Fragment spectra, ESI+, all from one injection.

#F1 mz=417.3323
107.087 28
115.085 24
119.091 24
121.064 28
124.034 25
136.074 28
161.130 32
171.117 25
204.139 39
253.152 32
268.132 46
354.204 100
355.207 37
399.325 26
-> Low-mass fragments fit 171.117 C13H15+. No formula scored well. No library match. RT 278 s.

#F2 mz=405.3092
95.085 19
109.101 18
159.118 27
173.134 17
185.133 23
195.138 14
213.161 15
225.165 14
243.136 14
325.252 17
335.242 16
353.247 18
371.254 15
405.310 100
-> Tentative composition C22H42N2NaO3+. This ion alone may not settle the call. RT 297 s.

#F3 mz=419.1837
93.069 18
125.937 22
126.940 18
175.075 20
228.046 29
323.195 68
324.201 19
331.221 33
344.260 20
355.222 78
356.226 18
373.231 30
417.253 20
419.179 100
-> Low-mass fragments fit 93.069 C7H9+. Ranked ion formulas (unconfirmed): C18H31N2O7S+ (score 0.09, explains 59%). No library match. RT 346 s.

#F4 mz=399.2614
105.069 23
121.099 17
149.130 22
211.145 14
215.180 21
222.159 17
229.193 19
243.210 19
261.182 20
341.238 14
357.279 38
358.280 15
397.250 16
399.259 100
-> Low-mass fragments fit 105.069 C8H9+. No formula scored well. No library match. RT 367 s.

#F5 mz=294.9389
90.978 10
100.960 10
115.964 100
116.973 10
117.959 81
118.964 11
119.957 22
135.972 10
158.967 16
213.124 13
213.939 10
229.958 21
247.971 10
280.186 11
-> Likely inorganic or metal-containing ion. Estimated probability 0.65. RT 758 s.

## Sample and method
Source: Mus musculus
Mass spectrometer: maXis
This injection: time: day of treatment: d1; treatment stage: Treatment; treatment: drinking water only (control); method: C18 reverse phase, positive ESI LC-MS/MS; material: feces
